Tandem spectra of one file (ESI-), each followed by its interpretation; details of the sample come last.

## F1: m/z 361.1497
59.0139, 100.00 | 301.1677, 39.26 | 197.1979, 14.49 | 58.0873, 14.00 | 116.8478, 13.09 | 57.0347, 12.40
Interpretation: Ion formula probably C16H25O9-. This scan alone may not settle the call. (p = 0.90) The spectrum may be mixed. tR 857 s. Energy setting: 30.

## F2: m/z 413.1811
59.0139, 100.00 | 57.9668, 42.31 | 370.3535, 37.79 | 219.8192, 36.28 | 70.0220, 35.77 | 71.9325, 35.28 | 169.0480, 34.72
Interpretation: Ion formula probably C20H29O9-. This scan alone may not settle the call. Some main peaks are unassigned, so the spectrum may be mixed. The spectrum may be mixed. tR 845 s. Energy setting: 30.

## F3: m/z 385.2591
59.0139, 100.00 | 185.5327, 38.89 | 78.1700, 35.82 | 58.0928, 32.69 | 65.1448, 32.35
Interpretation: Ion formula probably C21H37O6-. This scan alone may not settle the call. Some main peaks are unassigned, so the spectrum may be mixed. The spectrum may be mixed. tR 846 s. Energy setting: 30.

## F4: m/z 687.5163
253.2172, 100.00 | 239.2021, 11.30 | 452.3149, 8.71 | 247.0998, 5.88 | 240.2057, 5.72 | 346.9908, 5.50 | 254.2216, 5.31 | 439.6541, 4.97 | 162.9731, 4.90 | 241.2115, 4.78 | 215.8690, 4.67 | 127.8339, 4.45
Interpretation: Ion formula probably C38H73NO7P-. tR 869 s. Energy setting: 30.

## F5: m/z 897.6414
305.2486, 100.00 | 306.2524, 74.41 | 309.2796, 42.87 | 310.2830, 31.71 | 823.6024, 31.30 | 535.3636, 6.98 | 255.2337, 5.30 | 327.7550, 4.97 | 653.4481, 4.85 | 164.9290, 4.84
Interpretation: [M+CH3COO]- of PC 40:4, C48H88NO8P. What was isolated is the M+1 isotope of that ion. (p = 0.92). tR 866 s. Energy setting: 30.

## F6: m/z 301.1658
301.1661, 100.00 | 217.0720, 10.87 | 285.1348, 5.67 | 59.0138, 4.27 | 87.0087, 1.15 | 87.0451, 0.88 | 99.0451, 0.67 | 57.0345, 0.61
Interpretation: Formula candidates: C15H25O6- (100% of fragment height). The first would be C15H26O6 as [M-H]-. Assuming C15H25O6-: fragment formulas: 285.1348 C14H21O6-, 217.0720 C9H13O6-. tR 845 s. Energy setting: 30.

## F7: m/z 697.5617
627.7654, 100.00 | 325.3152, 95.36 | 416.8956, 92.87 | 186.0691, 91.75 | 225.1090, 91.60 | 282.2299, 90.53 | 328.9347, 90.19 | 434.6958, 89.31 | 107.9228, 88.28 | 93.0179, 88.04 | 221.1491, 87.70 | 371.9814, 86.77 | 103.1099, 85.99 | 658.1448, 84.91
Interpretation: Ion formula probably C41H77O8-. Some main peaks are unassigned, so the spectrum may be mixed. tR 859 s. Energy setting: 30.

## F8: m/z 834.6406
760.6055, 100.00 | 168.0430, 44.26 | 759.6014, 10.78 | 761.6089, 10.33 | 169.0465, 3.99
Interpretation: Ion formula probably C45H90N2O9P-. What was isolated is the M+1 isotope of that ion. tR 854 s. Energy setting: 30.

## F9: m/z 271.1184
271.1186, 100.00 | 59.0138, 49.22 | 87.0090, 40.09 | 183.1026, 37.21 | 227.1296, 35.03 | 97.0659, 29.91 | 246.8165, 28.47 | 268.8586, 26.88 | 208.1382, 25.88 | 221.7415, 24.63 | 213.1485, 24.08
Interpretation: Peaks explained: 183.1026 C10H15O3-, 87.0090 C3H3O3-, 59.0138 C2H3O2-. Ion formula probably C13H19O6-. (p = 0.68). tR 845 s. Energy setting: 30.

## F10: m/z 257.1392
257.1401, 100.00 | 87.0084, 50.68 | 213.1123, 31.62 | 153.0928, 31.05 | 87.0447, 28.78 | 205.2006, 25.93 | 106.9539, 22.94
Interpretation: Ion formula C13H21O5-; adduct and structure open. This scan alone may not settle the call. (p = 0.95) The spectrum may be mixed. tR 838 s. Energy setting: 30.

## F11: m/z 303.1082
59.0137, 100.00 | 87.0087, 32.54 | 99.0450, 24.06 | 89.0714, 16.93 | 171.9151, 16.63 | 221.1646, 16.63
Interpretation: Fragment formulas: 99.0450 C5H7O2-, 87.0087 C3H3O3-, 59.0137 C2H3O2-. Ion formula probably C13H19O8-. (p = 0.64) The spectrum may be mixed. tR 857 s. Energy setting: 30.

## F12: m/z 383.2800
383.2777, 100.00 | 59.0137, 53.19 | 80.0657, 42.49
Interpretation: Ion formula probably C22H39O5-. This scan alone may not settle the call. (p = 0.83) The spectrum may be mixed. tR 858 s. Energy setting: 30.

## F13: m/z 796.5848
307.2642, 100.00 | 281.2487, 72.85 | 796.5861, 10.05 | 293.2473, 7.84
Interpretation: Peaks explained: 307.2642 C20H35O2-, 281.2487 C18H33O2-. Likely formula C45H84NO8P ([M-H]-, ion C45H83NO8P-). Class: Glycerophospholipids. (p = 0.98). tR 846 s. Energy setting: 30.
Possible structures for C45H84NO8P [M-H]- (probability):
  CCCCCC=CCC=CCCCCCCCCCC(=O)OC(COC(=O)CCCCCCCC=CCCCCCCCC)COP(=O)(O)OCCN(C)C, p=12%
  CCCCCC=CCC=CCCCCCCCCCC(=O)OCC(COP(=O)(O)OCCN(C)C)OC(=O)CCCCCCCCCC=CCCCCCC, p=8%
  none of these, p=80%

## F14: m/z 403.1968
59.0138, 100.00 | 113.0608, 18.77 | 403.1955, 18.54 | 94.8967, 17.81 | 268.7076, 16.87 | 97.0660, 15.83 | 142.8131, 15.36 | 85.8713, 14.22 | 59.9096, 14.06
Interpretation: Ion formula probably C19H31O9-. This scan alone may not settle the call. (p = 0.86) The spectrum may be mixed. tR 836 s. Energy setting: 30.

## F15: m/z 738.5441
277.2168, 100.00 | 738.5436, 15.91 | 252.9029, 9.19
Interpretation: Likely formula C42H78NO7P ([M-H]-, ion C42H77NO7P-). Class: Glycerophospholipids. This scan alone may not settle the call. (p = 0.92). tR 832 s. Energy setting: 30.

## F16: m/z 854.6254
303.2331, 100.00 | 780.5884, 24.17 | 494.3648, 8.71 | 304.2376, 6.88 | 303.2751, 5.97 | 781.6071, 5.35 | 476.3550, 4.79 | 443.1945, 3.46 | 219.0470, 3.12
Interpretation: A weak lead: PC O-38:4, C46H86NO7P, [M+CH3COO]-. (p = 0.70). tR 867 s. Energy setting: 30.

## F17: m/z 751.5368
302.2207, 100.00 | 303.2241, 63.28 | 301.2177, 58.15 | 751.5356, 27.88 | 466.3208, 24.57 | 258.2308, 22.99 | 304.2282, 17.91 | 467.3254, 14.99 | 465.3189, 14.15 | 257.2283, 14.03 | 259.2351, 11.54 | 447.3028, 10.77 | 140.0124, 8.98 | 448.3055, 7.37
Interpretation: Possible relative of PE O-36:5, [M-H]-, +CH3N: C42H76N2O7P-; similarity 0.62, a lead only. tR 827 s. Energy setting: 30.

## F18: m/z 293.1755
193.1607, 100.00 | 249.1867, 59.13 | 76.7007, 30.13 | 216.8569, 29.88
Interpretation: Likely formula C17H26O4 ([M-H]-, ion C17H25O4-). This scan alone may not settle the call. (p = 0.77). tR 861 s. Energy setting: 30.
Possible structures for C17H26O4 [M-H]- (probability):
  CC(C(=O)O)C(=O)OC1(C(C)C)C2CC3CC(C2)CC1C3, p=8%
  CC(C(=O)O)C(=O)OC1(C(C)C)CC2CC1C1CCCC21, p=4%
  none of these, p=88%

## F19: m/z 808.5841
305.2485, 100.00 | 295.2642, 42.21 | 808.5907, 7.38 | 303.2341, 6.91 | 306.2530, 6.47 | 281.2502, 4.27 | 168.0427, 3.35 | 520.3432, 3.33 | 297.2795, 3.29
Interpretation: Likely formula C46H84NO8P ([M-H]-, ion C46H83NO8P-). Class: Glycerophospholipids. (p = 0.96). tR 850 s. Energy setting: 30.

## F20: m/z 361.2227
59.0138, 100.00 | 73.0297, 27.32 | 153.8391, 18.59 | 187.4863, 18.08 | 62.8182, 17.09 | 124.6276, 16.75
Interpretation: Main product ions: 73.0297 C3H5O2-, 59.0138 C2H3O2-. Ion formula C18H33O7-; adduct and structure open. (p = 0.93) The spectrum may be mixed. tR 861 s. Energy setting: 30.

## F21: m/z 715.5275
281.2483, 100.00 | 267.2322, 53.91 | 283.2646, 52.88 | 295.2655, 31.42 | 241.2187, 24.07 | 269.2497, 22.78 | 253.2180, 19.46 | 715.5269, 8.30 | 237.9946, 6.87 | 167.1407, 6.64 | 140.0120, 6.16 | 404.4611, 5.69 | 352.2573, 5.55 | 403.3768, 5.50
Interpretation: Probably PA 37:1, C40H77O8P, as [M-H]-. (p = 0.88). tR 854 s. Energy setting: 30.

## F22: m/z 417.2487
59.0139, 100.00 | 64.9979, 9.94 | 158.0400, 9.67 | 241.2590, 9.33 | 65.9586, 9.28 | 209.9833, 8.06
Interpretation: Ion formula probably C21H37O8-. (p = 0.68) The spectrum may be mixed. tR 836 s. Energy setting: 30.

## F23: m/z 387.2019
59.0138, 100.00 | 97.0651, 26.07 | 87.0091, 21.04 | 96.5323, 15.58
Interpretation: Main product ions: 97.0651 C6H9O-, 87.0091 C3H3O3-, 59.0138 C2H3O2-. Ion formula C19H31O8-; adduct and structure open. (p = 0.99) The spectrum may be mixed. tR 833 s. Energy setting: 30.

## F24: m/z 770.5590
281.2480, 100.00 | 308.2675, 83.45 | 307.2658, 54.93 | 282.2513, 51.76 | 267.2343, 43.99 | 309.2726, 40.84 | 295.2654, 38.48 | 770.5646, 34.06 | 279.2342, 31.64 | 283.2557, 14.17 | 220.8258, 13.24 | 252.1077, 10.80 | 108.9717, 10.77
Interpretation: Ion formula probably C43H79NO8P-. What was isolated is the M+2 isotope of that ion. tR 864 s. Energy setting: 30.

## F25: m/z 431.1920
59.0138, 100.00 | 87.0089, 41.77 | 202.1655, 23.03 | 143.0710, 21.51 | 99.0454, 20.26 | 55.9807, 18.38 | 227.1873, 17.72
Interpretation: Assigned ions: 143.0710 C7H11O3-, 99.0454 C5H7O2-, 87.0089 C3H3O3-, 59.0138 C2H3O2-. Ion formula probably C20H31O10-. (p = 0.69) The spectrum may be mixed. tR 839 s. Energy setting: 30.

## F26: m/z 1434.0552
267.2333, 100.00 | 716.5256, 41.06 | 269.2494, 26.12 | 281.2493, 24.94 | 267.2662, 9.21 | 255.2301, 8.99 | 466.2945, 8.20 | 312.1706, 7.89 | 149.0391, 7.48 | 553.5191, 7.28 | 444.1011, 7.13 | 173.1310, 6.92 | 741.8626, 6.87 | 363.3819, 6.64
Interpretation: Ion formula probably C78H151N2O16P2-. Another ion of the same compound would help confirm this. (p = 0.70). tR 838 s. Energy setting: 30.

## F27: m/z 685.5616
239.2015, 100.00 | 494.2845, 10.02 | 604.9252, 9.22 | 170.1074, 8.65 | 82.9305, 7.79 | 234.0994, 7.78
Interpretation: Formula candidates: C40H77O8- (40% of fragment height). The spectrum may be mixed. tR 867 s. Energy setting: 30.

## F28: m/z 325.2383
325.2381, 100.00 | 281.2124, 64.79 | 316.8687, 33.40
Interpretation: Ion formula C19H33O4-; adduct and structure open. This scan alone may not settle the call. (p = 0.96) The spectrum may be mixed. tR 843 s. Energy setting: 30.

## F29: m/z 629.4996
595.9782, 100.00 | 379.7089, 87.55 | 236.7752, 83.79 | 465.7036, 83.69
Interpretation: Reads as inorganic or metal-containing ion. (p = 0.65). tR 838 s. Energy setting: 30.

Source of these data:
Species: Caenorhabditis elegans
Instrument: Thermo Orbitrap ID-X Tribrid
Medium: NGM plates with OP50, 51 mM NaCl
Material: whole worms (day 1 adults)
Genotype: wild type
Time: day 1 adult
Method: negative mode lipidomics, C18
Run details: sample source: C.Elegans tissue
Dataset: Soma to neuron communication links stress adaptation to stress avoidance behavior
